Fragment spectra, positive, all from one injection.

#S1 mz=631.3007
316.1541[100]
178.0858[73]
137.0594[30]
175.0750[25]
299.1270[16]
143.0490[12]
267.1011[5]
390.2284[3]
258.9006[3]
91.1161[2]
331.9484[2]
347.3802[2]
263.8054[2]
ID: Likely formula C18H21NO4 ([2M+H]+, ion C36H43N2O8+). Another ion of the same compound would help confirm this. (p = 0.85). tR 1.1 min.
Assigned peaks: 316.1541 C18H22NO4+ | 267.1011 C17H15O3+ | 178.0858 C10H12NO2+ | 175.0750 C11H11O2+ | 143.0490 C10H7O+ | 137.0594 C8H9O2+

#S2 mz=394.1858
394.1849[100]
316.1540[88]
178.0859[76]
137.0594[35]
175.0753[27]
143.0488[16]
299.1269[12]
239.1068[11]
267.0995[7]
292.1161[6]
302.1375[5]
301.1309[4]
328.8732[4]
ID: Formula candidates: C20H28NO7+, score 0.64; C18H29NNaO7+, score 0.09. Assuming C20H28NO7+: main product ions: 316.1540 C18H22NO4+, 302.1375 C17H20NO4+, 299.1269 C18H19O4+, 292.1161 C15H18NO5+, 267.0995 C17H15O3+, 178.0859 C10H12NO2+, 175.0753 C11H11O2+, 143.0488 C10H7O+, 137.0594 C8H9O2+. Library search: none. tR 1.2 min.

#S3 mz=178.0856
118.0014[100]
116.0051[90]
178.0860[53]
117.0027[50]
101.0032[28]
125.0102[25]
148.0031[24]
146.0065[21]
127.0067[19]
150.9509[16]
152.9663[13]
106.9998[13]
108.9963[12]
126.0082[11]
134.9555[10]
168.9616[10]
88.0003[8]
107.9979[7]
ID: Ion formula probably C10H12NO2+. Much of the strong signal is not assigned to this ion. tR 1.2 min.

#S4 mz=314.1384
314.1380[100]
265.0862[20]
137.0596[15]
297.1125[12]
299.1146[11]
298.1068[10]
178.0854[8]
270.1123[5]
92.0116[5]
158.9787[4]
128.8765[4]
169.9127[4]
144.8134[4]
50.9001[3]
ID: Likely formula C18H19NO4 ([M+H]+, ion C18H20NO4+). (p = 0.78). tR 1.2 min.
Assigned peaks: 314.1380 C18H20NO4+ (precursor) | 298.1068 C17H16NO4+ (CH4 lost) | 297.1125 C18H17O4+ (NH3 lost) | 270.1123 C16H16NO3+ (C2H4O lost) | 265.0862 C17H13O3+ (CH7NO lost) | 178.0854 C10H12NO2+ | 137.0596 C8H9O2+

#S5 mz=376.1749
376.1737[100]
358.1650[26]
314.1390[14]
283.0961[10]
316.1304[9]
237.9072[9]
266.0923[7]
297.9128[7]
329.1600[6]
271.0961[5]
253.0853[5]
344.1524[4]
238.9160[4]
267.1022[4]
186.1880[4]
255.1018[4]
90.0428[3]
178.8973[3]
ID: Neutral losses: H2O to 358.1650. Formula candidates: C20H26NO6+, score 0.87; C18H27NNaO6+, score 0.10. If right, neutral C20H25NO6, [M+H]+. Assuming C20H26NO6+: main product ions: 358.1650 C20H24NO5+, 344.1524 C19H22NO5+, 314.1390 C18H20NO4+, 283.0961 C17H15O4+, 271.0961 C16H15O4+, 267.1022 C17H15O3+, 255.1018 C16H15O3+. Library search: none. tR 1.2 min.

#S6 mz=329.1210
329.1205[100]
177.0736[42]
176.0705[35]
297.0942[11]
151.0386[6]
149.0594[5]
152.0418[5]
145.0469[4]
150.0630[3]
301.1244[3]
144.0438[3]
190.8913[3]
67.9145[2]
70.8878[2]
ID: Composition C18H18NO5+; not identified further. What was isolated is the M+1 isotope of that ion. tR 1.2 min.

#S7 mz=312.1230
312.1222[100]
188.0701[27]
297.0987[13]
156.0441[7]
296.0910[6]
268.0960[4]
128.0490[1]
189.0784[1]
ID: [M+H]+ of C18H17NO4; a weak lead is COc1cc(Cc2nccc3cc(O)c(OC)cc23)ccc1O or something close to it. Likely class: Isoquinolines and derivatives. (p = 0.51). tR 1.2 min.
Ranked candidates for C18H17NO4 [M+H]+: COc1cc(Cc2nccc3cc(OC)c(O)cc23)ccc1O 15% | COc1cc(Cc2nccc3cc(O)c(OC)cc23)ccc1O 4% | other 81%
Assigned peaks: 312.1222 C18H18NO4+ (precursor) | 296.0910 C17H14NO4+ (CH4 lost) | 268.0960 C16H14NO3+ (C2H4O lost) | 188.0701 C11H10NO2+ | 156.0441 C10H6NO+ | 128.0490 C9H6N+

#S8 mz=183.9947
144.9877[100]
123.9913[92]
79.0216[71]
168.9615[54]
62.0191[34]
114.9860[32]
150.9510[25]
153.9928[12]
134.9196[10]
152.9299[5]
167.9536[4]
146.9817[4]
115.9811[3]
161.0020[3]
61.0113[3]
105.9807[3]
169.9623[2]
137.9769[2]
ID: Reads as inorganic or metal-containing ion. (p = 0.80). tR 1.2 min.

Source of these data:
Acquired on: LTQ Orbitrap
Study design: A library of pure natural compounds isolated from plants by a company, run as standards for MS/MS spectral reference. No biological comparison is designed.
Preparation in this study: Pure compounds analysed on an LTQ Orbitrap in positive ionisation mode.
Material: pure plant-derived natural compound
Method: LTQ Orbitrap, positive mode
Run type: standard
Data set: MSMS-Chooser-[PF021361-STds]
